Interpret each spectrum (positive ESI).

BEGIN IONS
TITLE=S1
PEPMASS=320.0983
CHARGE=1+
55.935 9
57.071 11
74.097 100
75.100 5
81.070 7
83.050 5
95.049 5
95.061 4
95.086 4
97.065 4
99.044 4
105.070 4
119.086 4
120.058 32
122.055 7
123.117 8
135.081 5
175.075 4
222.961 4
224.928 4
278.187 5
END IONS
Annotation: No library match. Tentative formulas, best first: C13H22NO4S2+ (62% of fragment height); C12H18NO9+ (62% of fragment height). By mass alone: 81.070 C6H9+, 74.097 C4H12N+. tR 71 s.

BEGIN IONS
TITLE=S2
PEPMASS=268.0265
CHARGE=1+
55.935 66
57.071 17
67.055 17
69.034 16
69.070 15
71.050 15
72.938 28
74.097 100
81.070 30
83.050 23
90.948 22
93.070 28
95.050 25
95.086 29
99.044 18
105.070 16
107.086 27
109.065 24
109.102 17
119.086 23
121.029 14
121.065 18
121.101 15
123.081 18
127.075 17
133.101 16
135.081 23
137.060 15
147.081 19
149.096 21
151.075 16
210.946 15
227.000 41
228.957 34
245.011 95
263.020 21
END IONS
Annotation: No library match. Formula: undetermined. By mass alone: 121.065 C8H9O+, 109.065 C7H9O+, 105.070 C8H9+, 99.044 C5H7O2+, 95.050 C6H7O+, 93.070 C7H9+, 83.050 C5H7O+, 57.071 C4H9+. tR 72 s.

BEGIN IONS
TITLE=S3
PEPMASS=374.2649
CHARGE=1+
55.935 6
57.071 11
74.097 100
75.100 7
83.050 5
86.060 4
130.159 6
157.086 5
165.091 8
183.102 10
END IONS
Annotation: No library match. Tentative formulas, best first: C18H36N3O5+ (74% of fragment height). By mass alone: 130.159 C8H20N+, 74.097 C4H12N+. tR 73 s.

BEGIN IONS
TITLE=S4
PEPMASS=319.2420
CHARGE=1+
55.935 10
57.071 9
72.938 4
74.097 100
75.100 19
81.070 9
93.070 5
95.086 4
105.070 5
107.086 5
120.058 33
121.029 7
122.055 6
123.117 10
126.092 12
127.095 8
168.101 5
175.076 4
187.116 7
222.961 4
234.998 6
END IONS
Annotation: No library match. Formula: undetermined. By mass alone: 123.117 C9H15+, 93.070 C7H9+, 81.070 C6H9+, 74.097 C4H12N+. tR 74 s.

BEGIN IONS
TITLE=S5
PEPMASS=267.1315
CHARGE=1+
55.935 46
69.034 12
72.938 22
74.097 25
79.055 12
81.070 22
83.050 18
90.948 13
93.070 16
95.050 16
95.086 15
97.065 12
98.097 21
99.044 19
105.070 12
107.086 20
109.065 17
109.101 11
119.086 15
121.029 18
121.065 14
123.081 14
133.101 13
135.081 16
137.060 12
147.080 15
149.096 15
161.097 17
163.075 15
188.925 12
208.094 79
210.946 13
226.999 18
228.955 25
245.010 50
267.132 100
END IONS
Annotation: Best ion formula, uncertain: C11H20N2NaO4+. Another ion of the same compound would help confirm this. tR 75 s.

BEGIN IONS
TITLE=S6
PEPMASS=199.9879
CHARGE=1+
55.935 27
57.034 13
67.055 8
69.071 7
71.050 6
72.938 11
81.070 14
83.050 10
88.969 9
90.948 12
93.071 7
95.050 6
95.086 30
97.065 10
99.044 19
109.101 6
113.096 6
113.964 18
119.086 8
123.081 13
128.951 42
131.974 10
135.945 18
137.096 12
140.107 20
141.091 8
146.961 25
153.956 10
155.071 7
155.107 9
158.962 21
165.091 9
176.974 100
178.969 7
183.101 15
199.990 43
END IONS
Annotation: Reads as inorganic or metal-containing ion. This scan alone may not settle the call. tR 76 s.

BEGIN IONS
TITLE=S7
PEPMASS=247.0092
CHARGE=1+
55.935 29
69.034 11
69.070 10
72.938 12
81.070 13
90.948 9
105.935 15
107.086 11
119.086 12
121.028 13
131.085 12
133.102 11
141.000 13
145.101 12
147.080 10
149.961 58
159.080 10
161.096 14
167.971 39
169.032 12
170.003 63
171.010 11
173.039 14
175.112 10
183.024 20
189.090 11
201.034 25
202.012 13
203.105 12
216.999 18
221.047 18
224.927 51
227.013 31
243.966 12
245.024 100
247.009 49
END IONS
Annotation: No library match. Formula: undetermined. Neutral losses: CH2O to 216.999. tR 76 s.

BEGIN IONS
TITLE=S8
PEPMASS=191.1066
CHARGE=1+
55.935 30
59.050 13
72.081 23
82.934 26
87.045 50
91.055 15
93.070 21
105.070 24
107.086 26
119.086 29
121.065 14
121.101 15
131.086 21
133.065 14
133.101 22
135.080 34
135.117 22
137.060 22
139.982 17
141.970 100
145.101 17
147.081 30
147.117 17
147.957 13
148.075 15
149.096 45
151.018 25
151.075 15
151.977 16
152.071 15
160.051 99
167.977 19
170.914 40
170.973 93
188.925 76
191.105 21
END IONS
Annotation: Peaks explained: 119.086 C9H11+, 87.045 C4H7O2+. Best ion formula, uncertain: C12H15O2+. tR 76 s.

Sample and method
Source given for the study: environmental samples
MS platform: Q Exactive HF
Preparation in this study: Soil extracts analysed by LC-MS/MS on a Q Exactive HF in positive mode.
Setting: forest
Material: forest soil
Method: positive mode LC-MS/MS, Q Exactive HF
Project: Tuebingen Forest Soil Meta-Metabolome
